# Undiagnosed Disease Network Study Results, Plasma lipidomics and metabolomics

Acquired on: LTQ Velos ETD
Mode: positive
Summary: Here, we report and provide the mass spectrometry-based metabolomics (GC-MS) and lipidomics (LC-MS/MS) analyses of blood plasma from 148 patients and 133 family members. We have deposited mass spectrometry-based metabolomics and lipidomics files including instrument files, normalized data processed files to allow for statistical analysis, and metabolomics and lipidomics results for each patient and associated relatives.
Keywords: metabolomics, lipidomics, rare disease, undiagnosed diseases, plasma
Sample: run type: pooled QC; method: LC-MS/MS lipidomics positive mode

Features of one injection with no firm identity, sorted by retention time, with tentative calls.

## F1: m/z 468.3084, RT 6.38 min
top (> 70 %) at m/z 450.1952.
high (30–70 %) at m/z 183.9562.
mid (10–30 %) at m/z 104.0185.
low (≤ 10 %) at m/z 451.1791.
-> Composition C22H47NO7P+; not identified further. This scan alone may not settle the call. Some main peaks are unassigned, so the spectrum may be mixed.

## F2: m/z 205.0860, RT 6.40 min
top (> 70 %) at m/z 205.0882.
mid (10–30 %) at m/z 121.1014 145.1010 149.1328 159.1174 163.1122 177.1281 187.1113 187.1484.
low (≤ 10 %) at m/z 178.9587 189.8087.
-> Tentative composition C12H13O3+. This scan alone may not settle the call.

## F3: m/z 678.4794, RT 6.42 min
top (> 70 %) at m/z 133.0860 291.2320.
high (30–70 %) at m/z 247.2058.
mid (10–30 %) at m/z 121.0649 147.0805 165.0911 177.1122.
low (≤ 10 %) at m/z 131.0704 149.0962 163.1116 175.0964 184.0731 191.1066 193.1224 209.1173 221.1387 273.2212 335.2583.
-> Tentatively CCCCCCCCCc1ccc(OCCOCCOCCOCCOCCOCCOCCOCCOCCOCCO)cc1 or a related isomer (C35H64O11, [M+NH4]+). Class: Phenol ethers. (p = 0.53).
Chance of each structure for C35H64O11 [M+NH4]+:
- CCCCCCCCCc1ccc(OCCOCCOCCOCCOCCOCCOCCOCCOCCOCCO)cc1: 0.34
- CC(C)CC(C)CC(C)c1ccc(OCCOCCOCCOCCOCCOCCOCCOCCOCCOCCO)cc1: 0.06
- CCC(C)CCC(CC)c1ccc(OCCOCCOCCOCCOCCOCCOCCOCCOCCOCCO)cc1: 0.06
- CCCCCCC(C)(C)c1ccc(OCCOCCOCCOCCOCCOCCOCCOCCOCCOCCO)cc1: 0.04
- CC(C)CCCCCCc1ccc(OCCOCCOCCOCCOCCOCCOCCOCCOCCOCCO)cc1: 0.03
- other: 0.47
Peak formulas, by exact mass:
- m/z 121.0649 C8H9O+
- m/z 131.0704 C6H11O3+
- m/z 133.0860 C6H13O3+
- m/z 147.0805 C10H11O+
- m/z 149.0962 C10H13O+
- m/z 163.1116 C11H15O+
- m/z 165.0911 C10H13O2+
- m/z 177.1122 C8H17O4+
- m/z 191.1066 C12H15O2+
- m/z 209.1173 C12H17O3+
- m/z 247.2058 C17H27O+
- m/z 273.2212 C19H29O+
- m/z 291.2320 C19H31O2+
- m/z 335.2583 C21H35O3+

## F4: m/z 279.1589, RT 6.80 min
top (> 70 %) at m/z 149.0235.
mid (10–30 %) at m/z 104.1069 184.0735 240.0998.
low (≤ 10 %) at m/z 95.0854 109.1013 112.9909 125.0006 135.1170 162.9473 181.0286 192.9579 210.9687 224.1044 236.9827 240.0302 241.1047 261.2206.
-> Ion C16H23O4+, likely [M+H]+ of C16H22O4; structure open. Class: Benzene and substituted derivatives. This scan alone may not settle the call. (p = 0.89).
Chance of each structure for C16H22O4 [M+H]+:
- Dibutyl phthalate, CCCCOC(=O)c1ccccc1C(=O)OCCCC: 0.27
- Diisobutyl phthalate, CC(C)COC(=O)c1ccccc1C(=O)OCC(C)C: 0.07
- Octyl hydrogen phthalate, CCCCCCCCOC(=O)c1ccccc1C(=O)O: 0.06
- other: 0.60
Peak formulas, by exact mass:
- m/z 149.0235 C8H5O3+
- m/z 184.0735 C9H12O4+•

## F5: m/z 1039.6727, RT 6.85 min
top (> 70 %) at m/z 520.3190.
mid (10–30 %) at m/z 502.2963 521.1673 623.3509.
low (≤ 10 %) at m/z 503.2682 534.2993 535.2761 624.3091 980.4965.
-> Tentative composition C52H101N2O14P2+. This scan alone may not settle the call. Some main peaks are unassigned, so the spectrum may be mixed.

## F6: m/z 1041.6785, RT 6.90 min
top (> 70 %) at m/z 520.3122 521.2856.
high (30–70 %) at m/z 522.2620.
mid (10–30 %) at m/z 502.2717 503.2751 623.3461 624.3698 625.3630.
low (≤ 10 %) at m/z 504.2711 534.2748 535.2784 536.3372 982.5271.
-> Tentative composition C52H101N2O14P2+. What was isolated is the M+2 isotope of that ion.

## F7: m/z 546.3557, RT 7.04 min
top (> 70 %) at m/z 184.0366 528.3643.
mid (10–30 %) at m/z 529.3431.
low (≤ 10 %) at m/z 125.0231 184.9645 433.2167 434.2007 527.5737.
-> Tentative composition C28H53NO7P+. (p = 0.72).
Peak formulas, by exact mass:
- m/z 184.0366 C4H11NO5P+

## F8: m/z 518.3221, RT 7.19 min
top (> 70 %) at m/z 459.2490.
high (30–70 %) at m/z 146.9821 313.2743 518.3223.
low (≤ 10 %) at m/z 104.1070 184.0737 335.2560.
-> A weak lead: LPC 16:0, C24H50NO7P, [M+Na]+. (p = 0.64).
Peak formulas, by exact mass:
- m/z 146.9821 C2H5NaO4P+
- m/z 313.2743 C19H37O3+
- m/z 459.2490 C21H41NaO7P+ (C3H9N lost)
- m/z 518.3223 C24H50NNaO7P+ precursor

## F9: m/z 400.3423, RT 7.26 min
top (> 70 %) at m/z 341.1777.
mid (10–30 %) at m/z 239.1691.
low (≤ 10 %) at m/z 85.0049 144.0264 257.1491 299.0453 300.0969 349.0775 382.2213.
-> Composition C23H46NO4+; not identified further. Some main peaks are unassigned, so the spectrum may be mixed.

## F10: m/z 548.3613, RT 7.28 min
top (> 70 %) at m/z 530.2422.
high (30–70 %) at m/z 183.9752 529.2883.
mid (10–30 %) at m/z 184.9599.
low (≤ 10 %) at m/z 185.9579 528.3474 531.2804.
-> Tentative composition C28H53NO7P+. What was isolated is the M+2 isotope of that ion.

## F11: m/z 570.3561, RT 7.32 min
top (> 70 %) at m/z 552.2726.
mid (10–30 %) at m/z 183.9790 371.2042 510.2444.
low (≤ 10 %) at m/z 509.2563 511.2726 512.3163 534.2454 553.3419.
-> Composition C30H53NO7P+; not identified further. This scan alone may not settle the call. Some main peaks are unassigned, so the spectrum may be mixed.

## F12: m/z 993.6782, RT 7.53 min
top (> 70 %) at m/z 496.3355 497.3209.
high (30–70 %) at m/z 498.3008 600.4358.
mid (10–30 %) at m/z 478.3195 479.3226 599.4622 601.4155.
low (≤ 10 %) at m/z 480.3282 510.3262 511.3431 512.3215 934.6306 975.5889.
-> Tentative composition C48H101N2O14P2+. What was isolated is the M+2 isotope of that ion. (p = 0.74)

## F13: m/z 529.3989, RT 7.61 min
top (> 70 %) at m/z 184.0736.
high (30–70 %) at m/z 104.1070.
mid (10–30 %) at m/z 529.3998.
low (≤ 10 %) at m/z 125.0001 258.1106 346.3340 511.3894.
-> Tentative formulas, best first: C32H53N2O4+ 0.73. If right, neutral C32H52N2O4, [M+H]+. Under C32H53N2O4+: fragments: 511.3894 C32H51N2O3+, 104.1070 C5H14NO+. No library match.

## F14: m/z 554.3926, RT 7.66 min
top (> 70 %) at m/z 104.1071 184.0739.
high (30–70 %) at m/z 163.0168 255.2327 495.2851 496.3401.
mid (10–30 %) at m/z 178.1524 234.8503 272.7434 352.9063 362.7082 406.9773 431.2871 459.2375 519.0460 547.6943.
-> Tentative composition C26H57N3O7P+. This scan alone may not settle the call. (p = 0.70).
Peak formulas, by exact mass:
- m/z 104.1071 C5H14NO+
- m/z 184.0739 C5H15NO4P+
- m/z 255.2327 C16H31O2+
- m/z 431.2871 C18H44N2O7P+
- m/z 496.3401 C24H51NO7P+ (C2H6N2 lost)

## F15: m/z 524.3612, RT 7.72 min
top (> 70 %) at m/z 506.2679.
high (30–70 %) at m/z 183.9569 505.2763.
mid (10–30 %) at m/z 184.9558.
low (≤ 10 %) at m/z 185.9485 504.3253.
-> Tentative composition C26H53NO7P+. What was isolated is the M+2 isotope of that ion.

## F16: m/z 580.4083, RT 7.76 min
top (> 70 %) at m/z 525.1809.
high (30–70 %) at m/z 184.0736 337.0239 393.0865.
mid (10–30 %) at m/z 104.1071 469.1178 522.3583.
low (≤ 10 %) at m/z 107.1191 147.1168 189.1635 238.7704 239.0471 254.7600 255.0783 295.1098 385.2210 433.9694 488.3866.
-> Tentative composition C28H59N3O7P+. This scan alone may not settle the call. Some main peaks are unassigned, so the spectrum may be mixed.

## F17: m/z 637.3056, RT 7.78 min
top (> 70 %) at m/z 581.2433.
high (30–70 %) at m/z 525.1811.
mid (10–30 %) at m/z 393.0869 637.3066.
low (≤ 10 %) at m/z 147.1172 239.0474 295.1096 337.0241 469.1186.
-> Tentative composition C33H51O8P2+. Another ion of the same compound would help confirm this. (p = 0.70).
Peak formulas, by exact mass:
- m/z 337.0241 C11H15O8P2+
- m/z 393.0869 C15H23O8P2+
- m/z 469.1186 C21H27O8P2+
- m/z 525.1811 C25H35O8P2+
- m/z 581.2433 C29H43O8P2+ (C4H8 lost)
- m/z 637.3066 C33H51O8P2+ precursor

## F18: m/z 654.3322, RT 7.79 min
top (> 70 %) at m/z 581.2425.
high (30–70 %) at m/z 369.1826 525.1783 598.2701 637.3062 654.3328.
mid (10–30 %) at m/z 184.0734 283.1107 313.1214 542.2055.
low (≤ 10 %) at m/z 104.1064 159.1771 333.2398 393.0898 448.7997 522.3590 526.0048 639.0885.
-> Tentative composition C33H54NO8P2+. This scan alone may not settle the call. (p = 0.76).
Peak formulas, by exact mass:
- m/z 184.0734 C5H15NO4P+
- m/z 313.1214 C22H17O2+
- m/z 369.1826 C19H30O5P+
- m/z 542.2055 C25H38NO8P2+
- m/z 581.2425 C29H43O8P2+ (C4H11N lost)
- m/z 598.2701 C29H46NO8P2+ (C4H8 lost)
- m/z 637.3062 C33H51O8P2+ (NH3 lost)
- m/z 654.3328 C33H54NO8P2+ precursor

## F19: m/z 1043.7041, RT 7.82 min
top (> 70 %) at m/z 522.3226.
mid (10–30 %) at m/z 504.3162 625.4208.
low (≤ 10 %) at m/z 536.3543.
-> Tentative composition C52H105N2O14P2+. This scan alone may not settle the call. Some main peaks are unassigned, so the spectrum may be mixed.

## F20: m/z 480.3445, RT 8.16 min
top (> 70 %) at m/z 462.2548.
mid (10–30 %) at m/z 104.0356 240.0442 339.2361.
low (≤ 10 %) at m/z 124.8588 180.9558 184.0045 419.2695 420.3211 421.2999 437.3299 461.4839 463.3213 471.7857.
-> Composition C24H51NO6P+; not identified further. This scan alone may not settle the call. Some main peaks are unassigned, so the spectrum may be mixed.

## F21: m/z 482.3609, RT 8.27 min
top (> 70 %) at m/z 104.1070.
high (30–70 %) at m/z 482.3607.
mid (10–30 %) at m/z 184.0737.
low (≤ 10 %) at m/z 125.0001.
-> Probably LPC O-16:0, C24H52NO6P, as [M+H]+. (p = 0.84).
Peak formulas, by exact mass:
- m/z 104.1070 C5H14NO+
- m/z 184.0737 C5H15NO4P+
- m/z 482.3607 C24H53NO6P+ precursor

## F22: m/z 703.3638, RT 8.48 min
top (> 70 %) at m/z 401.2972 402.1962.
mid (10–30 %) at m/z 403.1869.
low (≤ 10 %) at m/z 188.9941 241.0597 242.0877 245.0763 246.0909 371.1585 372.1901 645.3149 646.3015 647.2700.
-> Tentative composition C35H59O10P2+. What was isolated is the M+2 isotope of that ion. (p = 0.62)

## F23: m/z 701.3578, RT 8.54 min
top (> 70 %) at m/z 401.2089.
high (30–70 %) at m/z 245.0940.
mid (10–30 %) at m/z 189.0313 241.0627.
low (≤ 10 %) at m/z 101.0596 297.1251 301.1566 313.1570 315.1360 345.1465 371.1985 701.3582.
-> Tentative composition C35H59O10P2+. (p = 0.75).
Peak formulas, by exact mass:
- m/z 189.0313 C7H10O4P+
- m/z 241.0627 C11H14O4P+
- m/z 245.0940 C11H18O4P+
- m/z 401.2089 C20H34O6P+
- m/z 701.3582 C35H59O10P2+ precursor

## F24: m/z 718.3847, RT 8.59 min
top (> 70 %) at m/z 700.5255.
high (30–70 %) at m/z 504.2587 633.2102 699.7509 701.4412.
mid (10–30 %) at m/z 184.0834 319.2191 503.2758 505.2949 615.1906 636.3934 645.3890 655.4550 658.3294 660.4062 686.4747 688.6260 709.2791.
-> Tentative composition C35H62NO10P2+. Another ion of the same compound would help confirm this.

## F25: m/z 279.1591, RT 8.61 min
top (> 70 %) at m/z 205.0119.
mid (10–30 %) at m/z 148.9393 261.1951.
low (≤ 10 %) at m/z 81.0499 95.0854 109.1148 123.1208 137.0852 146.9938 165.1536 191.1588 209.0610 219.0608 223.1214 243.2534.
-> Composition C16H23O4+; not identified further. This scan alone may not settle the call. Some main peaks are unassigned, so the spectrum may be mixed.
